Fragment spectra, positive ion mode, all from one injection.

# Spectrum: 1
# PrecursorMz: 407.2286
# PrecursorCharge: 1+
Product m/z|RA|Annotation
70.065|11|C4H8N+
84.081|6|C5H10N+
86.096|100|C5H12N+
120.081|15|C8H10N+
129.102|7|C6H13N2O+
131.118|22|C6H15N2O+
166.086|9|C9H12NO2+
225.123|7|C11H17N2O3+
242.150|13|C11H20N3O3+
276.134|8|C14H18N3O3+
$$$$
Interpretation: Tentatively Leu-Gln-Phe, CC(C)CC(N)C(=O)NC(CCC(N)=O)C(=O)NC(Cc1ccccc1)C(=O)O or a related isomer (C20H30N4O5, [M+H]+). Class: Polypeptides. Estimated probability 0.52. It comes off at 161 s.
Ranked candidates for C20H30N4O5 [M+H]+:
  Ile-Gln-Phe, CCC(C)C(N)C(=O)NC(CCC(N)=O)C(=O)NC(Cc1ccccc1)C(=O)O (0.30)
  Leu-Gln-Phe, CC(C)CC(N)C(=O)NC(CCC(N)=O)C(=O)NC(Cc1ccccc1)C(=O)O (0.11)
  other (0.59)

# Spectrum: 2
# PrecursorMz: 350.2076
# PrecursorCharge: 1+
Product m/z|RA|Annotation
70.065|7|C4H8N+
84.081|5|C5H10N+
86.096|100|C5H12N+
120.081|44|C8H10N+
157.134|69|C8H17N2O+
158.137|7|
166.086|19|C9H12NO2+
185.129|23|C9H17N2O2+
191.118|19|C11H15N2O+
237.123|7|C12H17N2O3+
$$$$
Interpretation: Ion C18H28N3O4+, likely [M+H]+ of C18H27N3O4; structure open. Class: Polypeptides. Estimated probability 1.00. It comes off at 162 s.
Ranked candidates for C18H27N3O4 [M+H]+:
  Ala-Ile-Phe, CCC(C)C(NC(=O)C(C)N)C(=O)NC(Cc1ccccc1)C(=O)O (0.08)
  Leu-Ala-Phe, CC(C)CC(N)C(=O)NC(C)C(=O)NC(Cc1ccccc1)C(=O)O (0.05)
  other (0.87)

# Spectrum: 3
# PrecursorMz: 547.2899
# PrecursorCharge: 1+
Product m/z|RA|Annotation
70.065|100|C4H8N+
72.081|33|C4H10N+
84.081|26|C5H10N+
86.096|99|C5H12N+
120.081|22|C8H10N+
129.102|23|C6H13N2O+
136.076|17|C8H10NO+
159.092|62|C10H11N2+
170.060|16|C11H8NO+
298.118|17|C16H16N3O3+
$$$$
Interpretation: Ion formula probably C26H39N6O7+. Estimated probability 0.56. It comes off at 162 s.

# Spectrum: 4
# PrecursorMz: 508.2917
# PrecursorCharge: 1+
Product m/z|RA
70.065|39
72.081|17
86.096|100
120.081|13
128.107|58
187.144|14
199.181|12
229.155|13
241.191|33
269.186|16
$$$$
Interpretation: By mass alone: 128.107 C7H14NO+, 120.081 C8H10N+, 86.096 C5H12N+, 72.081 C4H10N+, 70.065 C4H8N+. Commonly read as 86.096 (leucine or isoleucine immonium), 70.065 (proline immonium), though other structures fit. It comes off at 162 s.

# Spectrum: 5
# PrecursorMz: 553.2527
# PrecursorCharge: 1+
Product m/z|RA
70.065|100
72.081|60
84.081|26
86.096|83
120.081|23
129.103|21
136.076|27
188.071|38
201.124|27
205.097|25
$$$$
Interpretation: By mass alone: 136.076 C8H10NO+, 129.103 C6H13N2O+, 120.081 C8H10N+, 86.096 C5H12N+, 84.081 C5H10N+, 72.081 C4H10N+, 70.065 C4H8N+. Commonly read as 136.076 (tyrosine immonium), 120.081 (phenylalanine immonium), 86.096 (leucine or isoleucine immonium), though other structures fit. It comes off at 162 s.

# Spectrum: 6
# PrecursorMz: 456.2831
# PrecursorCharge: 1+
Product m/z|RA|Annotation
70.065|51|C4H8N+
72.081|22|C4H10N+
84.081|8|C5H10N+
86.096|100|C5H12N+
129.102|9|C6H13N2O+
136.076|20|C8H10NO+
143.118|9|C7H15N2O+
155.082|31|C7H11N2O2+
228.134|9|C10H18N3O3+
229.155|8|C11H21N2O3+
$$$$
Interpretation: Ion C21H38N5O6+, likely [M+H]+ of C21H37N5O6; structure open. Estimated probability 0.81. It comes off at 162 s.

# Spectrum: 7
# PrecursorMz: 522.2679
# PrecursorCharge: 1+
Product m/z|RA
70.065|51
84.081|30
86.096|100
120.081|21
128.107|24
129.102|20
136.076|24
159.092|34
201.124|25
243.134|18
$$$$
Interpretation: By mass alone: 159.092 C10H11N2+, 136.076 C8H10NO+, 129.102 C6H13N2O+, 128.107 C7H14NO+, 120.081 C8H10N+, 86.096 C5H12N+, 84.081 C5H10N+, 70.065 C4H8N+. Commonly read as 159.092 (tryptophan immonium), 136.076 (tyrosine immonium), 120.081 (phenylalanine immonium), though other structures fit. It comes off at 163 s.

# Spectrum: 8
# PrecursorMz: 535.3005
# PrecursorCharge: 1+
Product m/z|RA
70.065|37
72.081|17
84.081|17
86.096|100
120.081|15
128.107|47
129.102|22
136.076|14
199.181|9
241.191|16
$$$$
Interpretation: Tentative formulas, best first: C28H43N2O8+, score 0.24. By mass alone: 136.076 C8H10NO+, 129.102 C6H13N2O+, 128.107 C7H14NO+, 120.081 C8H10N+, 86.096 C5H12N+, 84.081 C5H10N+, 72.081 C4H10N+, 70.065 C4H8N+. Commonly read as 86.096 (leucine or isoleucine immonium), 84.081 (lysine or pipecolate immonium), 70.065 (proline immonium), though other structures fit. It comes off at 163 s.

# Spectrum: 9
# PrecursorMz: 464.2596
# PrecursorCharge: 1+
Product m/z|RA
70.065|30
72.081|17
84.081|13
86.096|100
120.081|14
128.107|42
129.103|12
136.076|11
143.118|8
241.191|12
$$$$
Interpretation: By mass alone: 143.118 C7H15N2O+, 136.076 C8H10NO+, 129.103 C6H13N2O+, 128.107 C7H14NO+, 120.081 C8H10N+, 86.096 C5H12N+, 84.081 C5H10N+, 72.081 C4H10N+, 70.065 C4H8N+. Commonly read as 86.096 (leucine or isoleucine immonium), 70.065 (proline immonium), though other structures fit. It comes off at 164 s.

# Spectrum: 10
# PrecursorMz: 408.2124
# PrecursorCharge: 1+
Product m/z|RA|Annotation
70.065|12|C4H8N+
86.096|100|C5H12N+
102.055|8|C4H8NO2+
120.081|21|C8H10N+
136.076|17|C8H10NO+
166.086|10|C9H12NO2+
215.139|33|C10H19N2O3+
231.113|6|C13H15N2O2+
243.134|19|C11H19N2O4+
277.118|9|C14H17N2O4+
$$$$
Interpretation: Tentatively Ile-Glu-Phe, CCC(C)C(N)C(=O)NC(CCC(=O)O)C(=O)NC(Cc1ccccc1)C(=O)O or a related isomer (C20H29N3O6, [M+H]+). Estimated probability 0.52. It comes off at 164 s.
Ranked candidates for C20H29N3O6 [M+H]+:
  Ile-Glu-Phe, CCC(C)C(N)C(=O)NC(CCC(=O)O)C(=O)NC(Cc1ccccc1)C(=O)O (0.34)
  Leu-Glu-Phe, CC(C)CC(N)C(=O)NC(CCC(=O)O)C(=O)NC(Cc1ccccc1)C(=O)O (0.09)
  Glu-Ile-Phe, CCC(C)C(NC(=O)C(N)CCC(=O)O)C(=O)NC(Cc1ccccc1)C(=O)O (0.04)
  other (0.53)

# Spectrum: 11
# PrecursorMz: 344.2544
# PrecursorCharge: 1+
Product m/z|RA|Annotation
72.081|58|C4H10N+
73.084|3|
86.096|100|C5H12N+
87.100|6|
132.102|5|C6H14NO2+
185.165|87|C10H21N2O+
186.168|9|
213.160|28|C11H21N2O2+
214.163|3|
231.170|7|C11H23N2O3+
$$$$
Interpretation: Tentatively Val-Leu-Ile, CCC(C)C(NC(=O)C(CC(C)C)NC(=O)C(N)C(C)C)C(=O)O or a related isomer (C17H33N3O4, [M+H]+). Class: Polypeptides. Estimated probability 0.52. It comes off at 164 s.
Ranked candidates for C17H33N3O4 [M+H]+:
  Val-Ile-Ile, CCC(C)C(NC(=O)C(NC(=O)C(N)C(C)C)C(C)CC)C(=O)O (0.06)
  Val-Ile-Leu, CCC(C)C(NC(=O)C(N)C(C)C)C(=O)NC(CC(C)C)C(=O)O (0.04)
  Val-Leu-Ile, CCC(C)C(NC(=O)C(CC(C)C)NC(=O)C(N)C(C)C)C(=O)O (0.03)
  other (0.87)

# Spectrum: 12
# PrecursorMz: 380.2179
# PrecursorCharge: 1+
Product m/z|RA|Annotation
70.065|14|C4H8N+
74.060|15|C3H8NO+
86.096|60|C5H12N+
101.071|19|C4H9N2O+
120.081|33|C8H10N+
142.123|12|C8H16NO+
166.086|13|C9H12NO2+
187.144|100|C9H19N2O2+
215.139|23|C10H19N2O3+
221.128|37|C12H17N2O2+
$$$$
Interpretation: Ion C19H30N3O5+, likely [M+H]+ of C19H29N3O5; structure open. Class: Polypeptides. Estimated probability 0.98. It comes off at 165 s.
Ranked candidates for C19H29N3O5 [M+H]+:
  Thr-Phe-Ile, CCC(C)C(NC(=O)C(Cc1ccccc1)NC(=O)C(N)C(C)O)C(=O)O (0.16)
  Thr-Phe-Leu, CC(C)CC(NC(=O)C(Cc1ccccc1)NC(=O)C(N)C(C)O)C(=O)O (0.05)
  other (0.79)

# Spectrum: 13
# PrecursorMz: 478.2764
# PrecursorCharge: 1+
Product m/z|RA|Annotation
70.065|31|C4H8N+
72.081|19|C4H10N+
84.081|13|C5H10N+
86.096|100|C5H12N+
120.081|26|C8H10N+
128.107|46|C7H14NO+
129.102|13|C6H13N2O+
157.134|8|C8H17N2O+
199.144|8|C10H19N2O2+
241.191|16|C13H25N2O2+
$$$$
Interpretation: Ion formula probably C21H40N3O9+. The call may need more than this one scan. Estimated probability 0.64. It comes off at 165 s.

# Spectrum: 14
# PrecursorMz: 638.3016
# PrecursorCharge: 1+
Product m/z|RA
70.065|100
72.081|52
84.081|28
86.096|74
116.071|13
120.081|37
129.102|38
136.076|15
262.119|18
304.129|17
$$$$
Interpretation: By mass alone: 136.076 C8H10NO+, 129.102 C6H13N2O+, 120.081 C8H10N+, 116.071 C5H10NO2+, 86.096 C5H12N+, 84.081 C5H10N+, 72.081 C4H10N+, 70.065 C4H8N+. Commonly read as 136.076 (tyrosine immonium), 120.081 (phenylalanine immonium), 86.096 (leucine or isoleucine immonium), though other structures fit. It comes off at 165 s.

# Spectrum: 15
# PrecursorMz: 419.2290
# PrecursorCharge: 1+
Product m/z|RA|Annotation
70.065|32|C4H8N+
72.081|26|C4H10N+
86.096|100|C5H12N+
120.081|14|C8H10N+
129.102|18|C6H13N2O+
187.144|31|C9H19N2O2+
188.071|54|C11H10NO2+
205.097|35|C11H13N2O2+
215.139|18|C10H19N2O3+
306.145|16|C15H20N3O4+
$$$$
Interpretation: Tentatively CCC(C)C(N)C(=O)NC(C(=O)NC(Cc1c[nH]c2ccccc12)C(=O)O)C(C)O or a related isomer (C21H30N4O5, [M+H]+). Class: Polypeptides. Estimated probability 0.52. It comes off at 167 s.
Ranked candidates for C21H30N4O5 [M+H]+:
  CCC(C)C(N)C(=O)NC(C(=O)NC(Cc1c[nH]c2ccccc12)C(=O)O)C(C)O (0.34)
  CCC(C)C(NC(=O)C(N)C(C)O)C(=O)NC(Cc1c[nH]c2ccccc12)C(=O)O (0.03)
  other (0.63)

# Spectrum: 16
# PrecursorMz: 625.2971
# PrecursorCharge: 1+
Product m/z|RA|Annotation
70.065|100|C4H8N+
72.081|14|C4H10N+
86.096|15|C5H12N+
120.081|71|C8H10N+
157.097|18|C7H13N2O2+
165.102|18|C9H13N2O+
185.092|22|C8H13N2O3+
226.119|12|C10H16N3O3+
350.171|41|C17H24N3O5+
357.213|20|C16H29N4O5+
$$$$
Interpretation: Tentatively NC(=O)CCC(NC(=O)C(N)Cc1ccccc1)C(=O)N1CCCC1C(=O)NC(CO)C(=O)NC(Cc1ccccc1)C(=O)O or a related isomer (C31H40N6O8, [M+H]+). Class: Carboxylic acids and derivatives. Estimated probability 0.59. It comes off at 167 s.
Ranked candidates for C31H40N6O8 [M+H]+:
  NC(=O)CCC(NC(=O)C(N)Cc1ccccc1)C(=O)N1CCCC1C(=O)NC(CO)C(=O)NC(Cc1ccccc1)C(=O)O (0.59)
  other (0.41)

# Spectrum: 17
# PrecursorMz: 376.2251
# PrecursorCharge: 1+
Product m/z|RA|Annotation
70.065|24|C4H8N+
72.081|34|C4H10N+
86.096|100|C5H12N+
104.053|7|
120.081|10|C8H10N+
169.134|8|C9H17N2O+
183.149|14|C10H19N2O+
185.165|68|C10H21N2O+
213.160|21|C11H21N2O2+
217.137|16|
$$$$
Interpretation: Ion C20H30N3O4+, likely [M+H]+ of C20H29N3O4; structure open. Estimated probability 0.71. It comes off at 168 s.

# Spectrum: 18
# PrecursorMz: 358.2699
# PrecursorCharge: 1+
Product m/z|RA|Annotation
69.070|2|
70.065|2|
86.096|100|C5H12N+
87.100|5|
199.181|46|C11H23N2O+
200.184|5|
227.175|13|C12H23N2O2+
245.186|4|C12H25N2O3+
$$$$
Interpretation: Ion C18H36N3O4+, likely [M+H]+ of C18H35N3O4; structure open. Estimated probability 0.99. It comes off at 168 s.
Ranked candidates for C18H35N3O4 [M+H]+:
  Leu-leu-leu, CC(C)CC(N)C(=O)NC(CC(C)C)C(=O)NC(CC(C)C)C(=O)O (0.15)
  Ile-Ile-Ile, CCC(C)C(N)C(=O)NC(C(=O)NC(C(=O)O)C(C)CC)C(C)CC (0.04)
  other (0.81)

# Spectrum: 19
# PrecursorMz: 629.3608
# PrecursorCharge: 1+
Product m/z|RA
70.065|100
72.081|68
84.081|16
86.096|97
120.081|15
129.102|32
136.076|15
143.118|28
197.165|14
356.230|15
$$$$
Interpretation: By mass alone: 143.118 C7H15N2O+, 136.076 C8H10NO+, 129.102 C6H13N2O+, 120.081 C8H10N+, 86.096 C5H12N+, 84.081 C5H10N+, 72.081 C4H10N+, 70.065 C4H8N+. Commonly read as 120.081 (phenylalanine immonium), 86.096 (leucine or isoleucine immonium), 84.081 (lysine or pipecolate immonium), though other structures fit. It comes off at 168 s.

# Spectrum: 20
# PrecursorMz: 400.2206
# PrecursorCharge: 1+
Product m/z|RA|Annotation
70.065|18|C4H8N+
72.081|30|C4H10N+
86.096|100|C5H12N+
129.102|23|C6H13N2O+
143.118|13|C7H15N2O+
171.113|9|C8H15N2O2+
188.068|28|C9H11NNaO2+
245.186|12|C12H25N2O3+
253.152|16|C11H22N2NaO3+
400.221|59|C20H31N3NaO4+ precursor
$$$$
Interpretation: Ion C20H31N3NaO4+, likely [M+Na]+ of C20H31N3O4; structure open. A better scan would help confirm this. Estimated probability 0.84. It comes off at 169 s.

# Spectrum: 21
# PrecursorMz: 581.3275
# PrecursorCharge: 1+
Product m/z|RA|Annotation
70.065|100|C4H8N+
72.081|35|C4H10N+
84.044|17|C4H6NO+
84.081|30|C5H10N+
86.096|79|C5H12N+
110.071|22|C5H8N3+
120.081|26|C8H10N+
129.103|22|C6H13N2O+
355.159|32|C13H24N4NaO6+
581.327|26|C25H46N6NaO8+ precursor
$$$$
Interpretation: Ion C25H46N6NaO8+, likely [M+Na]+ of C25H46N6O8; structure open. This ion alone may not settle the call. Estimated probability 0.84. It comes off at 169 s.

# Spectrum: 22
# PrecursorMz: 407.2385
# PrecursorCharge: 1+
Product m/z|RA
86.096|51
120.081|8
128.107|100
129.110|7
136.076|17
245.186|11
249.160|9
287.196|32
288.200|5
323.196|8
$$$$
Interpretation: Tentative formulas, best first: C18H35N2O8+, score 0.55. Assuming C18H35N2O8+: fragment formulas: 323.196 C17H27N2O4+, 287.196 C14H27N2O4+, 245.186 C12H25N2O3+, 136.076 C8H10NO+, 128.107 C7H14NO+, 120.081 C8H10N+, 86.096 C5H12N+. Precursor loses C6H10O5 to 245.186. It comes off at 169 s.

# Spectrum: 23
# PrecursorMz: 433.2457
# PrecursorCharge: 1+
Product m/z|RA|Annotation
70.065|100|C4H8N+
72.081|28|C4H10N+
84.081|17|C5H10N+
86.097|96|C5H12N+
120.081|39|C8H10N+
155.082|35|C7H11N2O2+
166.086|14|C9H12NO2+
183.150|13|C10H19N2O+
188.071|21|C11H10NO2+
263.139|12|C14H19N2O3+
$$$$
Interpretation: Ion formula probably C22H33N4O5+. Estimated probability 0.56. It comes off at 171 s.

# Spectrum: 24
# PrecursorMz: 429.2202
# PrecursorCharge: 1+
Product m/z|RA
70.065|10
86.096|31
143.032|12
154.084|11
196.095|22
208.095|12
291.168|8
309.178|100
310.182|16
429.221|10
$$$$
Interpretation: By mass alone: 86.096 C5H12N+, 70.065 C4H8N+. Commonly read as 86.096 (leucine or isoleucine immonium), though other structures fit. It comes off at 171 s.

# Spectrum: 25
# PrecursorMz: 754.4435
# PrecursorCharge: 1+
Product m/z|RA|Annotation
70.065|100|C4H8N+
72.081|24|C4H10N+
84.044|10|C4H6NO+
84.081|12|C5H10N+
86.060|11|C4H8NO+
86.096|34|C5H12N+
120.081|16|C8H10N+
129.102|21|
155.082|30|
157.097|9|
$$$$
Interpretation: Ion formula probably C32H68NO18+. This ion alone may not settle the call. Estimated probability 0.53. It comes off at 172 s.

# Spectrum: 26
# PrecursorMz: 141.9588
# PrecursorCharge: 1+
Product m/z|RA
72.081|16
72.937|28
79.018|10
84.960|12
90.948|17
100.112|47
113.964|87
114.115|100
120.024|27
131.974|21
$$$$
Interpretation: Reads as inorganic or metal-containing ion. A better scan would help confirm this. Estimated probability 0.78. It comes off at 172 s.

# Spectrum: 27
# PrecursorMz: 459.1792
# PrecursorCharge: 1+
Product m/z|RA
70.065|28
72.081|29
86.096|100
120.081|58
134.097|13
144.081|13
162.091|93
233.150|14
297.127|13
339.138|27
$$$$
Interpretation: Tentative formulas, best first: C20H31N2O8S+, score 0.58. Assuming C20H31N2O8S+: assigned ions: 339.138 C16H23N2O4S+, 297.127 C14H21N2O3S+, 233.150 C10H21N2O4+, 162.091 C10H12NO+, 144.081 C10H10N+, 134.097 C9H12N+, 120.081 C8H10N+, 86.096 C5H12N+, 72.081 C4H10N+, 70.065 C4H8N+. Precursor loses C6H10O5 to 297.127. It comes off at 173 s.

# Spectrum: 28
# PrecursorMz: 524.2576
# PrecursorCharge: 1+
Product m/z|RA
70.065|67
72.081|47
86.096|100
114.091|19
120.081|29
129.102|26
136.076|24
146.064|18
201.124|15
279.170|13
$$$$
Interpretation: Tentative formulas, best first: C29H38N3O4S+, score 0.37. By mass alone: 136.076 C8H10NO+, 129.102 C6H13N2O+, 120.081 C8H10N+, 114.091 C6H12NO+, 86.096 C5H12N+, 72.081 C4H10N+, 70.065 C4H8N+. Commonly read as 136.076 (tyrosine immonium), 120.081 (phenylalanine immonium), 86.096 (leucine or isoleucine immonium), though other structures fit. It comes off at 174 s.

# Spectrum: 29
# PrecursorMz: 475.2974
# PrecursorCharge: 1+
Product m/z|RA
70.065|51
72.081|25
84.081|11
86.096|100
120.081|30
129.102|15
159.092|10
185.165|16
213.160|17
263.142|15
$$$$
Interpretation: By mass alone: 159.092 C10H11N2+, 129.102 C6H13N2O+, 120.081 C8H10N+, 86.096 C5H12N+, 84.081 C5H10N+, 72.081 C4H10N+, 70.065 C4H8N+. Commonly read as 120.081 (phenylalanine immonium), 86.096 (leucine or isoleucine immonium), 70.065 (proline immonium), though other structures fit. It comes off at 174 s.

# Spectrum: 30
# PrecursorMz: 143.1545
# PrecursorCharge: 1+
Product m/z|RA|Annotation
72.081|23|C4H10N+ loss of C4H9N
79.018|13|
84.960|63|
85.076|9|C4H9N2+ loss of C4H10
99.044|12|
100.112|70|C6H14N+ loss of C2H5N
102.970|11|
114.115|100|
120.024|27|
143.155|13|C8H19N2+ precursor
$$$$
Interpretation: Ion C8H19N2+, likely [M+H]+ of C8H18N2; structure open. Estimated probability 0.84. It comes off at 174 s.

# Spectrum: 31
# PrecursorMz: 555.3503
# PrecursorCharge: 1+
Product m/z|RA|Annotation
70.065|87|C4H8N+
72.081|33|C4H10N+
86.097|100|C5H12N+
120.081|29|C8H10N+
127.087|11|C6H11N2O+
128.107|14|C7H14NO+
129.102|24|C6H13N2O+
136.076|22|C8H10NO+
155.082|67|C7H11N2O2+
169.134|13|C9H17N2O+
$$$$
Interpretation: Ion C26H47N6O7+, likely [M+H]+ of C26H46N6O7; structure open. Estimated probability 0.75. It comes off at 175 s.

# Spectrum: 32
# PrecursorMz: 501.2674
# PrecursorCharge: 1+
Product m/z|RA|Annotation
70.065|30|C4H8N+
72.081|28|C4H10N+
84.081|11|C5H10N+
86.096|100|C5H12N+
120.081|17|C8H10N+
129.103|14|C6H13N2O+
143.118|20|C7H15N2O+
171.113|19|C8H15N2O2+
173.129|11|C8H17N2O2+
501.268|13|C24H38N4NaO6+ precursor
$$$$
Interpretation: Ion C24H38N4NaO6+, likely [M+Na]+ of C24H38N4O6; structure open. This ion alone may not settle the call. Estimated probability 0.77. It comes off at 175 s.

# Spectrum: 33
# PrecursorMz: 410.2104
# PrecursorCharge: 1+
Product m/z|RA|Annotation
56.050|13|C3H6N+
70.065|12|C4H8N+
86.096|73|C5H12N+
104.053|39|C4H10NS+
120.081|25|C8H10N+
124.112|11|C8H14N+
169.134|100|C9H17N2O+
217.137|69|C10H21N2OS+
245.132|16|C11H21N2O2S+
297.127|10|C14H21N2O3S+
$$$$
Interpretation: Tentatively Ile-Met-Phe, CCC(C)C(N)C(=O)NC(CCSC)C(=O)NC(Cc1ccccc1)C(=O)O or a related isomer (C20H31N3O4S, [M+H]+). Class: Polypeptides. Estimated probability 0.52. It comes off at 175 s.
Ranked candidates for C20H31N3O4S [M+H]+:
  Ile-Met-Phe, CCC(C)C(N)C(=O)NC(CCSC)C(=O)NC(Cc1ccccc1)C(=O)O (0.13)
  Leu-Met-Phe, CSCCC(NC(=O)C(N)CC(C)C)C(=O)NC(Cc1ccccc1)C(=O)O (0.07)
  other (0.80)

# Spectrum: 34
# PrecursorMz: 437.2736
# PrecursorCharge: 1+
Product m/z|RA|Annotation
70.065|32|C4H8N+
72.081|15|C4H10N+
86.096|100|C5H12N+
120.081|29|C8H10N+
129.102|19|C6H13N2O+
188.071|24|C11H10NO2+
205.097|13|C11H13N2O2+
211.106|20|C8H16N2NaO3+
324.189|36|C14H27N3NaO4+
437.273|45|C20H38N4NaO5+ precursor
$$$$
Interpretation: Ion formula probably C20H38N4NaO5+. This ion alone may not settle the call. Estimated probability 0.66. It comes off at 176 s.

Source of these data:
Organism: Clostridium histolytica
Instrument: Q Exactive
Preparation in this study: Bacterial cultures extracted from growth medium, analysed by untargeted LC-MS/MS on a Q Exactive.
This injection: material: bacterial culture; treatment: no bile acids (control); strain: G900142225 | Hathewaya histolytica AO25; time: 0 h
Dataset: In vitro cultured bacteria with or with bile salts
